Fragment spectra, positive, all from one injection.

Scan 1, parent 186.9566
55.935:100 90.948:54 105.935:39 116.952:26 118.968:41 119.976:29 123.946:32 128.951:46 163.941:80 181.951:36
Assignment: Reads as inorganic or metal-containing ion. (p = 0.80). Retention time: 120 s.

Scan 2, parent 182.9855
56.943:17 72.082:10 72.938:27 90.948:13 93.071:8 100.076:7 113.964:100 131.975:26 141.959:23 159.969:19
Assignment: Reads as inorganic or metal-containing ion. (p = 0.80). Retention time: 121 s.

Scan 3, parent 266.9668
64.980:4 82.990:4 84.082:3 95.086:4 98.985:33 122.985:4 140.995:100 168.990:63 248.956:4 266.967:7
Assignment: Tentatively 2,3-Bisphosphoglyceric acid, O=C(O)C(COP(=O)(O)O)OP(=O)(O)O (C3H8O10P2, [M+H]+). (p = 0.66). Retention time: 122 s.
Chance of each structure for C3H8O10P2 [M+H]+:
- 2,3-Bisphosphoglyceric acid, O=C(O)C(COP(=O)(O)O)OP(=O)(O)O 0.66
- 1,3-Bisphosphoglyceric acid, O=C(OP(=O)(O)O)C(O)COP(=O)(O)O 0.09
- (1,2-dihydroxy-3-oxo-3-phosphonooxypropyl)phosphonic acid, O=C(OP(=O)(O)O)C(O)C(O)P(=O)(O)O 0.03
- none of these 0.22
Annotated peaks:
- m/z 266.967 C3H9O10P2+ precursor
- m/z 168.990 C3H6O6P+
- m/z 140.995 C2H6O5P+
- m/z 122.985 C2H4O4P+
- m/z 98.985 H4O4P+
- m/z 82.990 H4O3P+

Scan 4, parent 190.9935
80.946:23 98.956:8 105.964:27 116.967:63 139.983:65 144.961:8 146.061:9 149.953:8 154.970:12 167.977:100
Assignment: Reads as inorganic or metal-containing ion. (p = 0.80). Retention time: 122 s.

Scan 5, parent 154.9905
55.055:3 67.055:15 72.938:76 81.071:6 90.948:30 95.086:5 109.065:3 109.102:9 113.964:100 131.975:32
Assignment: Reads as inorganic or metal-containing ion. (p = 0.80). Retention time: 122 s.

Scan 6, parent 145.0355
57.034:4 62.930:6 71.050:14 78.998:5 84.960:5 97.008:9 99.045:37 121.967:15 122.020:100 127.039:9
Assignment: No confident formula. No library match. Retention time: 122 s.

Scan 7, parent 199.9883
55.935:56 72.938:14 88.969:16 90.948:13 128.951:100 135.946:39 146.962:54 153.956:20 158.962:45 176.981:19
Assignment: Reads as inorganic or metal-containing ion. (p = 0.80). Retention time: 124 s.

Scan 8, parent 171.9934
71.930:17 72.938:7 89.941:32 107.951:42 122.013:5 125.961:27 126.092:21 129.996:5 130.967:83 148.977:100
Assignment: Reads as inorganic or metal-containing ion. (p = 0.80). Retention time: 124 s.

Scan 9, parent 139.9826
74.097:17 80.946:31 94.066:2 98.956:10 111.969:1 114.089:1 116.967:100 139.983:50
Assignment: Reads as inorganic or metal-containing ion. (p = 0.80). Retention time: 125 s.

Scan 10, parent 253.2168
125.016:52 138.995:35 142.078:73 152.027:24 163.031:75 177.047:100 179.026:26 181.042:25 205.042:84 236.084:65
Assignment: Tentative composition C16H29O2+. This scan alone may not settle the call. Some main peaks are unassigned, so the spectrum may be mixed. Retention time: 125 s.

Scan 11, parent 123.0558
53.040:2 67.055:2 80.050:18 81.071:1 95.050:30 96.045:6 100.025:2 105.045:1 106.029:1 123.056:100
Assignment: Composition C6H7N2O+; not identified further. Retention time: 126 s.

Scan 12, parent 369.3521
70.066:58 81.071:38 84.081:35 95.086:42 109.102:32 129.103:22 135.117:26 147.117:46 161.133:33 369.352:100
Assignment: Small ions: 161.133 C12H17+, 147.117 C11H15+, 135.117 C10H15+, 109.102 C8H13+, 95.086 C7H11+, 84.081 C5H10N+, 81.071 C6H9+, 70.066 C4H8N+. Possible markers: 84.081 (lysine or pipecolate immonium), 70.066 (proline immonium). No confident formula. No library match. Retention time: 128 s.

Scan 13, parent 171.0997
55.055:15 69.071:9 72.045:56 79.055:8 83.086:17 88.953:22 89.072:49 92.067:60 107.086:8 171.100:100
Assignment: No confident formula. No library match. Retention time: 130 s.

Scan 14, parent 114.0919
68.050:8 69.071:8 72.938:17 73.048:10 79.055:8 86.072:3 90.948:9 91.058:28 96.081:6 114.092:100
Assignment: Neutral losses: H2O to 96.081, H2O + NH3 to 79.055, CH3NO to 69.071, C2H6O to 68.050. Small ions: 96.081 C6H10N+, 86.072 C3H8N3+, 69.071 C5H9+, 68.050 C4H6N+. No confident formula. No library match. Retention time: 133 s.

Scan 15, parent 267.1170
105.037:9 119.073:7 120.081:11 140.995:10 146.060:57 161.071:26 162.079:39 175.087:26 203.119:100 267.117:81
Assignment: Small ions: 120.081 C8H10N+. Ranked ion formulas (unconfirmed): C13H19N2O2S+ 0.44. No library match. Retention time: 133 s.

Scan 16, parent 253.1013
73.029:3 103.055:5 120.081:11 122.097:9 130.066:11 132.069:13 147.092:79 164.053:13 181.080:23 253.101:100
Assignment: Likely formula C12H16N2O2S ([M+H]+, ion C12H17N2O2S+). Class: Benzene and substituted derivatives. (p = 0.89). Retention time: 133 s.
Chance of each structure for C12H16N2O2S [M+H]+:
- Cc1cccc(C)c1N=C(N)SCCC(=O)O (in silico) 0.17
- none of these 0.83
Annotated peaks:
- m/z 253.101 C12H17N2O2S+ precursor
- m/z 181.080 C9H13N2S+
- m/z 164.053 C9H10NS+
- m/z 147.092 C9H11N2+
- m/z 132.069 C8H8N2+•
- m/z 130.066 C9H8N+
- m/z 122.097 C8H12N+
- m/z 120.081 C8H10N+
- m/z 103.055 C8H7+
- m/z 73.029 C3H5O2+

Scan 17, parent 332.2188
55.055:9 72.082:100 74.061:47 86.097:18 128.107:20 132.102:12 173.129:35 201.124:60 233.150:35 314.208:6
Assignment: Likely formula C15H29N3O5 ([M+H]+, ion C15H30N3O5+). (p = 0.99). Retention time: 134 s.
Chance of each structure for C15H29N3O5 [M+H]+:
- Val-Thr-Leu, CC(C)CC(NC(=O)C(NC(=O)C(N)C(C)C)C(C)O)C(=O)O 0.16
- Val-Thr-Ile, CCC(C)C(NC(=O)C(NC(=O)C(N)C(C)C)C(C)O)C(=O)O 0.06
- none of these 0.78
Annotated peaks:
- m/z 233.150 C10H21N2O4+
- m/z 201.124 C9H17N2O3+
- m/z 173.129 C8H17N2O2+
- m/z 132.102 C6H14NO2+
- m/z 128.107 C7H14NO+
- m/z 86.097 C5H12N+
- m/z 74.061 C3H8NO+
- m/z 72.082 C4H10N+
- m/z 55.055 C4H7+

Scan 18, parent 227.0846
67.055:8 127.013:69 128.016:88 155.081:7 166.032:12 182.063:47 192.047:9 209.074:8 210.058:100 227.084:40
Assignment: Probably not a sample metabolite as such: iron adduct ion, FeC9H19N2O+. (p = 0.84). Retention time: 134 s.

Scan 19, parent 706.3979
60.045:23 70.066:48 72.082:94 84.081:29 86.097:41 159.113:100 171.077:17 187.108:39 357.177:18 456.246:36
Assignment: Likely formula C30H55N7O12 ([M+H]+, ion C30H56N7O12+). (p = 0.75). Retention time: 136 s.
Chance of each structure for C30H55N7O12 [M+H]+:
- CC(C)CC(NC(=O)C(NC(=O)C(CO)NC(=O)C(NC(=O)C(NC(=O)C(N)CO)C(C)C)C(C)O)C(C)C)C(=O)NC(C(=O)O)C(C)O (in silico) 0.17
- none of these 0.83
Annotated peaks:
- m/z 357.177 C14H29O10+
- m/z 187.108 C8H15N2O3+
- m/z 171.077 C7H11N2O3+
- m/z 159.113 C7H15N2O2+
- m/z 86.097 C5H12N+
- m/z 84.081 C5H10N+
- m/z 72.082 C4H10N+
- m/z 70.066 C4H8N+
- m/z 60.045 C2H6NO+

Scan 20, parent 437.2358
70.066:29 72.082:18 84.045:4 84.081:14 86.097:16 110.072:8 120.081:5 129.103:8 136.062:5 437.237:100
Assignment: Small ions: 129.103 C6H13N2O+, 120.081 C8H10N+, 110.072 C5H8N3+, 86.097 C5H12N+, 84.081 C5H10N+, 84.045 C4H6NO+, 72.082 C4H10N+, 70.066 C4H8N+. Possible markers: 120.081 (phenylalanine immonium), 110.072 (histidine immonium), 86.097 (leucine or isoleucine immonium). No confident formula. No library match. Retention time: 136 s.

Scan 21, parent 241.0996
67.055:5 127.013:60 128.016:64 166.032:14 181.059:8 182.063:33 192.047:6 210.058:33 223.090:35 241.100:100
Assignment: Probably not a sample metabolite as such: iron adduct ion, FeC10H21N2O+. (p = 0.90). Retention time: 137 s.

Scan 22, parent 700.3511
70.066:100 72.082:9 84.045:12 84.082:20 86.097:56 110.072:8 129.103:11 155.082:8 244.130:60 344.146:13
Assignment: Likely formula C30H49N7O12 ([M+H]+, ion C30H50N7O12+). (p = 0.87). Retention time: 137 s.
Annotated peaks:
- m/z 344.146 C26H18N+
- m/z 244.130 C10H18N3O4+
- m/z 155.082 C7H11N2O2+
- m/z 129.103 C6H13N2O+
- m/z 110.072 C5H8N3+
- m/z 86.097 C5H12N+
- m/z 84.082 C5H10N+
- m/z 84.045 C4H6NO+
- m/z 72.082 C4H10N+
- m/z 70.066 C4H8N+

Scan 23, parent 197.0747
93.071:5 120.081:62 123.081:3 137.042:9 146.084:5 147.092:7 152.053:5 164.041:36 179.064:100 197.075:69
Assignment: Neutral losses: H2O to 179.064. Ranked ion formulas (unconfirmed): C9H13N2OS+ 0.69. Top candidate: [M+H]+ of C9H12N2OS. Under C9H13N2OS+: peaks explained: 179.064 C9H11N2S+, 152.053 C8H10NS+, 147.092 C9H11N2+, 137.042 C8H9S+, 120.081 C8H10N+, 93.071 C7H9+. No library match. Retention time: 137 s.

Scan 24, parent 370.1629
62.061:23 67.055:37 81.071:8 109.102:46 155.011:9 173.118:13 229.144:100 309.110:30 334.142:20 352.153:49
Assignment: A weak lead: LPE 9:1;O, C14H28NO8P, [M+H]+. (p = 0.94). Retention time: 138 s.
Annotated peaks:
- m/z 352.153 C14H27NO7P+
- m/z 334.142 C14H25NO6P+
- m/z 309.110 C12H22O7P+
- m/z 229.144 C12H21O4+
- m/z 173.118 C9H17O3+
- m/z 155.011 C3H8O5P+
- m/z 109.102 C8H13+
- m/z 81.071 C6H9+
- m/z 67.055 C5H7+
- m/z 62.061 C2H8NO+

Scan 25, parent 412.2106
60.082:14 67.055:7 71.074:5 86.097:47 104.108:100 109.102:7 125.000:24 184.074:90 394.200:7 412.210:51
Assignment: A weak lead: LPC 9:1;O, C17H34NO8P, [M+H]+. (p = 0.76). Retention time: 138 s.
Annotated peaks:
- m/z 412.210 C17H35NO8P+ precursor
- m/z 394.200 C17H33NO7P+
- m/z 184.074 C5H15NO4P+
- m/z 125.000 C2H6O4P+
- m/z 109.102 C8H13+
- m/z 104.108 C5H14NO+
- m/z 86.097 C5H12N+
- m/z 67.055 C5H7+
- m/z 60.082 C3H10N+

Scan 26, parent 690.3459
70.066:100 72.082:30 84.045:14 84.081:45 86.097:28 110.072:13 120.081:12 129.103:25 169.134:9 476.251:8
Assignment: Likely formula C32H47N7O10 ([M+H]+, ion C32H48N7O10+). This scan alone may not settle the call. (p = 0.91). Retention time: 140 s.
Chance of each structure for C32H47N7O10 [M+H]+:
- CC(C)C(N)C(=O)NC(CC(=O)O)C(=O)N1CCCC1C(=O)NC(C(=O)NC(CC(N)=O)C(=O)NC(Cc1ccccc1)C(=O)O)C(C)C (in silico) 0.14
- none of these 0.86
Annotated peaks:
- m/z 169.134 C9H17N2O+
- m/z 129.103 C6H13N2O+
- m/z 120.081 C8H10N+
- m/z 110.072 C5H8N3+
- m/z 86.097 C5H12N+
- m/z 84.081 C5H10N+
- m/z 84.045 C4H6NO+
- m/z 72.082 C4H10N+
- m/z 70.066 C4H8N+

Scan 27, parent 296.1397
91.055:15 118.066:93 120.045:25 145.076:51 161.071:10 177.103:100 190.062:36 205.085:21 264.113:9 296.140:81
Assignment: Ranked ion formulas (unconfirmed): C17H18N3O2+ 0.80. Top candidate: [M+H]+ of C17H17N3O2. Under C17H18N3O2+: main product ions: 190.062 C9H8N3O2+, 177.103 C10H13N2O+, 161.071 C9H9N2O+, 145.076 C9H9N2+, 120.045 C7H6NO+, 118.066 C8H8N+, 91.055 C7H7+. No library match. Retention time: 140 s.

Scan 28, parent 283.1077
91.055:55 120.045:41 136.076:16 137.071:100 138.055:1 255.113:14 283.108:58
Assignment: Tentative composition C16H15N2O3+. (p = 0.73). Retention time: 141 s.
Annotated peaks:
- m/z 283.108 C16H15N2O3+ precursor
- m/z 137.071 C7H9N2O+
- m/z 136.076 C8H10NO+
- m/z 120.045 C7H6NO+
- m/z 91.055 C7H7+

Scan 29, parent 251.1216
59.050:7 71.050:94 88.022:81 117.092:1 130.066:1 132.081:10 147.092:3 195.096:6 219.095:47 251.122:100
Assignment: Ranked ion formulas (unconfirmed): C13H19N2OS+ 0.63. Top candidate: [M+H]+ of C13H18N2OS. Under C13H19N2OS+: main product ions: 219.095 C12H15N2S+, 195.096 C10H15N2S+, 132.081 C9H10N+, 88.022 C3H6NS+, 71.050 C4H7O+, 59.050 C3H7O+. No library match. Retention time: 143 s.

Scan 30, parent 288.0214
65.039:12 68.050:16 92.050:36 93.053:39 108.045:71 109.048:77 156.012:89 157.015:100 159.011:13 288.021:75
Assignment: Composition C10H11ClN3O3S+; not identified further. (p = 0.94). Retention time: 144 s.
Annotated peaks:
- m/z 288.021 C10H11ClN3O3S+ precursor
- m/z 159.011 C4H5N3O2S+•
- m/z 156.012 C6H6NO2S+
- m/z 108.045 C6H6NO+
- m/z 92.050 C6H6N+
- m/z 68.050 C4H6N+
- m/z 65.039 C5H5+

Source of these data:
Source: Mus musculus
Acquired on: Q Exactive Plus
Study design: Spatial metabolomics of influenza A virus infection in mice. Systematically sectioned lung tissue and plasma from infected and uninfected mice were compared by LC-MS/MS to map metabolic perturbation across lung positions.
Sample: material: lung tissue; extract: methanol-water then dichloromethane-methanol; method: C8 reverse phase, positive polarity, ddMS2, Q Exactive Plus; treatment: uninfected control; health: healthy; latitude and longitude as deposited: 35.19 N, 97.44 W
Dataset: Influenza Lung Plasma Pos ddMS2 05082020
